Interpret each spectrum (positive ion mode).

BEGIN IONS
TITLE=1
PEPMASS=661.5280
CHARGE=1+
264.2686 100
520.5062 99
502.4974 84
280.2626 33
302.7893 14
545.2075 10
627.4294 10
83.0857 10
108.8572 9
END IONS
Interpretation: Probably PE-Cer 34:1;O2, C36H73N2O6P, as [M+H]+. Confidence 0.80. Observed at 17.9 min. CE 32.
Assigned peaks: 83.0857 = C6H11+; 264.2686 = C18H34N+; 502.4974 = C34H64NO+

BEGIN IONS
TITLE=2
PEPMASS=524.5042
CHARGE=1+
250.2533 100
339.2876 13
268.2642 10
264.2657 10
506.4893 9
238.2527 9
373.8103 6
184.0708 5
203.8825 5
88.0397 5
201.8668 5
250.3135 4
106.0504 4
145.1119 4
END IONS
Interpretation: Tentatively the lipid Cer 33:1;O2 (C33H65NO3, [M+H]+). A better scan would help confirm this. Confidence 0.69. Observed at 18.0 min. CE 32.
Assigned peaks: 88.0397 = C3H6NO2+; 238.2527 = C16H32N+; 250.2533 = C17H32N+; 268.2642 = C17H34NO+

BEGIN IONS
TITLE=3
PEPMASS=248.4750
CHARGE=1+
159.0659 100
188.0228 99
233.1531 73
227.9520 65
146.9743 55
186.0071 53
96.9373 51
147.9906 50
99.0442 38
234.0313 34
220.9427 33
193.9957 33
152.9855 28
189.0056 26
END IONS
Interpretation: Formula: undetermined. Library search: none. The spectrum may be mixed. Observed at 18.5 min. CE 32.

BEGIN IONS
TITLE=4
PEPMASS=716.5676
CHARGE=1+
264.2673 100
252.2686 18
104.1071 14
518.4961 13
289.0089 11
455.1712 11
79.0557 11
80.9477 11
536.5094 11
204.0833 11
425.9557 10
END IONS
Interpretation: Tentative composition C40H78NO9+. This spectrum alone may not be enough to confirm it. Observed at 17.6 min. CE 32.

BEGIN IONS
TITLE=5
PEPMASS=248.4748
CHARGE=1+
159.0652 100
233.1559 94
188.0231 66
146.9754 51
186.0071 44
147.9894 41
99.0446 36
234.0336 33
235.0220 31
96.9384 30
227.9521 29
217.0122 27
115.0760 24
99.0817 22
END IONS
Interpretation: Formula: undetermined. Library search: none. The spectrum may be mixed. Observed at 17.7 min. CE 32.

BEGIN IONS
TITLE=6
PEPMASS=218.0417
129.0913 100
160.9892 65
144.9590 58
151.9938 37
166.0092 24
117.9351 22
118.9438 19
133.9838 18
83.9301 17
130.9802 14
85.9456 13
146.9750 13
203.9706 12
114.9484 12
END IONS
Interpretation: Reads as inorganic or metal-containing ion. Confidence 0.80. Observed at 17.9 min. CE 32.

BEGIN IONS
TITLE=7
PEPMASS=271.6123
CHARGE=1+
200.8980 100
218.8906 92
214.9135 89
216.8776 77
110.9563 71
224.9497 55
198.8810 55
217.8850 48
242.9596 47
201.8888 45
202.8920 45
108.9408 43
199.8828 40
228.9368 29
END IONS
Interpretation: Reads as inorganic or metal-containing ion. Confidence 0.80. The spectrum may be mixed. Observed at 18.7 min. CE 32.

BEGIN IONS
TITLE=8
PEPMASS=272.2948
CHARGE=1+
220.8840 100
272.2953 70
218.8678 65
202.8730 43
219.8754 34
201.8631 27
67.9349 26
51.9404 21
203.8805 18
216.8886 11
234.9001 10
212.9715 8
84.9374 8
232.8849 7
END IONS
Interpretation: Reads as inorganic or metal-containing ion. Confidence 0.80. The spectrum may be mixed. Observed at 18.6 min. CE 32.

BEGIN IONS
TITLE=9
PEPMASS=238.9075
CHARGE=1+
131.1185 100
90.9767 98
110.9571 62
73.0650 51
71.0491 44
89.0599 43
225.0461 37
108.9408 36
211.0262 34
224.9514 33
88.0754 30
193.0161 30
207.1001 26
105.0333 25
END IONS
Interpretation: Formula: undetermined. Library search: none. The spectrum may be mixed. Observed at 18.7 min. CE 32.

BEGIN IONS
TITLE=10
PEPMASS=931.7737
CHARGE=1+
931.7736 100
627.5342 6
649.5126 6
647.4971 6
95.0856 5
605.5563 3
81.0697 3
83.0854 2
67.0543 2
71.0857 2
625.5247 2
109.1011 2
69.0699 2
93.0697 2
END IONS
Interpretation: Tentative composition C59H104NaO6+. Observed at 18.5 min. CE 32.
Assigned peaks: 67.0543 = C5H7+; 69.0699 = C5H9+; 71.0857 = C5H11+; 81.0697 = C6H9+; 83.0854 = C6H11+; 93.0697 = C7H9+; 95.0856 = C7H11+; 109.1011 = C8H13+; 931.7736 = C59H104NaO6+ precursor

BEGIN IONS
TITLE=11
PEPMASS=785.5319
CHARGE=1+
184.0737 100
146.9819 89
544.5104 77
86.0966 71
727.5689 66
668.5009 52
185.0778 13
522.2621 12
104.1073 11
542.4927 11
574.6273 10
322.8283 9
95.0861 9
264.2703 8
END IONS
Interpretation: Fragments with one fitting formula: 104.1073 C5H14NO+, 95.0861 C7H11+, 86.0966 C5H12N+. Formula: undetermined. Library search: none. Observed at 18.1 min. CE 32.

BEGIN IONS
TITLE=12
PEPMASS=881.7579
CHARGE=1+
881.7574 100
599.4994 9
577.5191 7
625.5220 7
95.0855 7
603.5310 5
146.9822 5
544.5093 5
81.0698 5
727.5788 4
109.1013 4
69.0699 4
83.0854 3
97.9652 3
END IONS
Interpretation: Fragments with one fitting formula: 109.1013 C8H13+, 95.0855 C7H11+, 83.0854 C6H11+, 81.0698 C6H9+, 69.0699 C5H9+. Formula: undetermined. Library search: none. Observed at 18.0 min. CE 32.

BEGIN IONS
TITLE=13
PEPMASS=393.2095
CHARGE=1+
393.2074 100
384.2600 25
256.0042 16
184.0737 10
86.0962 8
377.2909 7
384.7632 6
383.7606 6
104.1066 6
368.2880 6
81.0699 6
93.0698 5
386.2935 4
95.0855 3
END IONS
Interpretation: Fragments with one fitting formula: 104.1066 C5H14NO+, 95.0855 C7H11+, 93.0698 C7H9+, 86.0962 C5H12N+, 81.0699 C6H9+. Formula: undetermined. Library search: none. The spectrum may be mixed. Observed at 18.4 min. CE 32.

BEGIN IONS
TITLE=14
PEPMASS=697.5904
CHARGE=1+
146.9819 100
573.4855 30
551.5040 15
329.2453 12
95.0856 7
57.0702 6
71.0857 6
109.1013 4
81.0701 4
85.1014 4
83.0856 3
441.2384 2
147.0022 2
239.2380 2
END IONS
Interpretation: Fragments with one fitting formula: 95.0856 C7H11+, 71.0857 C5H11+, 57.0702 C4H9+. Formula: undetermined. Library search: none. Observed at 18.5 min. CE 32.

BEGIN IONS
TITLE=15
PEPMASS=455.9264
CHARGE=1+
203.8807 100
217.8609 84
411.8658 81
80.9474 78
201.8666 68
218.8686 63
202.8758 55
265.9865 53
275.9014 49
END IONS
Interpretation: Reads as inorganic or metal-containing ion. Confidence 0.80. Observed at 17.8 min. CE 32.

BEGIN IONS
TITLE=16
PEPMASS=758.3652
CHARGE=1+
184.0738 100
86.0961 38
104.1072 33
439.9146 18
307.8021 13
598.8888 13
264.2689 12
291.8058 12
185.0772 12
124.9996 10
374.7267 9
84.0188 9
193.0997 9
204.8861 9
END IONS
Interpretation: Fragments with one fitting formula: 104.1072 C5H14NO+, 86.0961 C5H12N+. Formula: undetermined. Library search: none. Observed at 17.9 min. CE 32.

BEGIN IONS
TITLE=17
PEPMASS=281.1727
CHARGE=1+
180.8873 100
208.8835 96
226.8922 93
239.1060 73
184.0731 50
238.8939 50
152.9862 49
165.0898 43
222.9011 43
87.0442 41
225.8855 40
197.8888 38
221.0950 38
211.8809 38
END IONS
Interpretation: Fragments with one fitting formula: 87.0442 C4H7O2+. Formula: undetermined. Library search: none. The spectrum may be mixed. Observed at 17.8 min. CE 32.

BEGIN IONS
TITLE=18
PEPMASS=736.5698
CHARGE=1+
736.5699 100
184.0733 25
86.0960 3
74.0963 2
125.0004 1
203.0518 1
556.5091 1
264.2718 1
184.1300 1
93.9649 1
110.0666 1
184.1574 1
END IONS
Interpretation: Fragments with one fitting formula: 86.0960 C5H12N+, 74.0963 C4H12N+. Formula: undetermined. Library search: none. Observed at 18.0 min. CE 32.

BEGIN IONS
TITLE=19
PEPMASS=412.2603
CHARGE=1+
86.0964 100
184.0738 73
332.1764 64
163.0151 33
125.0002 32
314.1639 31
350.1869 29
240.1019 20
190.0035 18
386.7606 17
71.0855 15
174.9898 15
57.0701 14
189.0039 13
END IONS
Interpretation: Fragments with one fitting formula: 86.0964 C5H12N+, 71.0855 C5H11+, 57.0701 C4H9+. Formula: undetermined. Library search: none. Observed at 18.5 min. CE 32.

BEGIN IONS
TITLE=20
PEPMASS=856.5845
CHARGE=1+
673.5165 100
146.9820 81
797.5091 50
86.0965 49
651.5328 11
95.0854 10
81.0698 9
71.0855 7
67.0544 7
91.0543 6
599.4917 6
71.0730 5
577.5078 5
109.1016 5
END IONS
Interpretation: Ion C48H84NNaO8P+, likely [M+Na]+ of C48H84NO8P; structure open. Class: Glycerophospholipids. Confidence 0.90. Observed at 18.7 min. CE 32.
Assigned peaks: 67.0544 = C5H7+; 71.0855 = C5H11+; 81.0698 = C6H9+; 86.0965 = C5H12N+; 91.0543 = C7H7+; 95.0854 = C7H11+; 109.1016 = C8H13+; 146.9820 = C2H5NaO4P+; 797.5091 = C45H75NaO8P+ loss of C3H9N

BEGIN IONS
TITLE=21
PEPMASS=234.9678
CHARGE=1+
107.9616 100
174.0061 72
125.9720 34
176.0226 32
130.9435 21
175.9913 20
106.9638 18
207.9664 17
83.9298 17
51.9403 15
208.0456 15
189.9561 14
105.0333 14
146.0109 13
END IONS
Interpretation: Reads as inorganic or metal-containing ion. Confidence 0.80. Observed at 18.1 min. CE 32.

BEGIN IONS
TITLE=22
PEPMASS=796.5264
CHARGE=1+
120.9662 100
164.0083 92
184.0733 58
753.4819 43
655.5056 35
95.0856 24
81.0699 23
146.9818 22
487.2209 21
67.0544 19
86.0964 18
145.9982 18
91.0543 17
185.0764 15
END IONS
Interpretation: Composition C45H76NNaO7P+; not identified further. Class: Glycerophospholipids. Another ion of the same compound would help confirm this. Confidence 0.92. Observed at 18.5 min. CE 32.
Assigned peaks: 67.0544 = C5H7+; 81.0699 = C6H9+; 86.0964 = C5H12N+; 91.0543 = C7H7+; 95.0856 = C7H11+; 145.9982 = C2H6NNaO3P+; 146.9818 = C2H5NaO4P+; 164.0083 = C2H8NNaO4P+; 487.2209 = C25H37NaO6P+; 655.5056 = C43H68NaO3+; 753.4819 = C43H71NaO7P+ loss of C2H5N

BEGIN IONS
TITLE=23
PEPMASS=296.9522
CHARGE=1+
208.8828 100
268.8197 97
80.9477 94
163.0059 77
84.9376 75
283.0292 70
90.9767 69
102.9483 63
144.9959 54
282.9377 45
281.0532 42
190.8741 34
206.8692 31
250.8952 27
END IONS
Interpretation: Reads as inorganic or metal-containing ion. Confidence 0.80. Observed at 18.3 min. CE 32.

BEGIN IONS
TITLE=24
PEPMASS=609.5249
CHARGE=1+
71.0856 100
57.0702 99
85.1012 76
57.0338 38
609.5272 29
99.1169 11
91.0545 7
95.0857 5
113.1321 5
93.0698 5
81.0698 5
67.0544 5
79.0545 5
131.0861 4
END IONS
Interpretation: Ranked ion formulas (unconfirmed): C41H69O3+ (100% of fragment height). Top candidate: [M+H]+ of C41H68O3. Assuming C41H69O3+: fragment formulas: 131.0861 C10H11+, 113.1321 C8H17+, 99.1169 C7H15+, 95.0857 C7H11+, 93.0698 C7H9+, 91.0545 C7H7+, 85.1012 C6H13+, 81.0698 C6H9+, 79.0545 C6H7+, 71.0856 C5H11+, 67.0544 C5H7+, 57.0702 C4H9+, 57.0338 C3H5O+. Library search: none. Observed at 18.5 min. CE 32.

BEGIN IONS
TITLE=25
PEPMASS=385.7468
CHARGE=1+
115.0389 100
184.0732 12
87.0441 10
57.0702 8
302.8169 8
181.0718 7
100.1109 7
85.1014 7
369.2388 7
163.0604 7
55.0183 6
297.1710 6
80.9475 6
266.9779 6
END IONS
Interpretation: Fragments with one fitting formula: 163.0604 C6H11O5+, 115.0389 C5H7O3+, 87.0441 C4H7O2+, 85.1014 C6H13+, 57.0702 C4H9+, 55.0183 C3H3O+. Formula: undetermined. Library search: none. Observed at 17.6 min. CE 32.

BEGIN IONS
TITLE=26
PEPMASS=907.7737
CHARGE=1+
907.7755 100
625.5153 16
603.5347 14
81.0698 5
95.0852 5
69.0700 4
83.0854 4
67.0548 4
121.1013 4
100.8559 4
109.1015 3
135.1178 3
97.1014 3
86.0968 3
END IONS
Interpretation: Fragments with one fitting formula: 121.1013 C9H13+, 109.1015 C8H13+, 97.1014 C7H13+, 95.0852 C7H11+, 86.0968 C5H12N+, 83.0854 C6H11+, 81.0698 C6H9+, 69.0700 C5H9+, 67.0548 C5H7+. Formula: undetermined. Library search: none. Observed at 18.0 min. CE 32.

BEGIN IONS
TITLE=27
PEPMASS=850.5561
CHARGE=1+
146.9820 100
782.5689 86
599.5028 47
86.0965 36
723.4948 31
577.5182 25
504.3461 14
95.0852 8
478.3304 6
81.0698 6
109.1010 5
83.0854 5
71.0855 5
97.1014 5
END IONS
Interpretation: Fragments with one fitting formula: 109.1010 C8H13+, 95.0852 C7H11+, 86.0965 C5H12N+, 83.0854 C6H11+, 81.0698 C6H9+, 71.0855 C5H11+. Formula: undetermined. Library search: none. Observed at 18.6 min. CE 32.

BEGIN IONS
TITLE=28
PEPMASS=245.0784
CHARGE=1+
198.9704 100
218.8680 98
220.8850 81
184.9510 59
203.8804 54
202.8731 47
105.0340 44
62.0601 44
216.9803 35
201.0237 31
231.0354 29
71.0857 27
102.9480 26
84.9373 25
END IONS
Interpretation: Fragments with one fitting formula: 71.0857 C5H11+, 62.0601 C2H8NO+. Formula: undetermined. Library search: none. The spectrum may be mixed. Observed at 18.4 min. CE 32.

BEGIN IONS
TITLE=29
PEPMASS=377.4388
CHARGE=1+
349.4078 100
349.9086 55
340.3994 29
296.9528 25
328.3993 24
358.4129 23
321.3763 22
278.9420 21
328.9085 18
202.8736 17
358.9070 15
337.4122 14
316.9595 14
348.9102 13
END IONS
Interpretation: Mass differences fit C2H4 to 349.4078. Formula: undetermined. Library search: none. The spectrum may be mixed. Observed at 18.3 min. CE 32.

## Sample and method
Organism or sample type: Homo sapiens
MS platform: Thermo Q Exactive HF-X Orbitrap
Run details: birth outcome: Live birth; clinical group: normal semen quality; material: seminal plasma; chromatography: Reversed phase; Acquity UPLC HSS T3 C18 (100 x 2.1mm, 1.8um)
Study: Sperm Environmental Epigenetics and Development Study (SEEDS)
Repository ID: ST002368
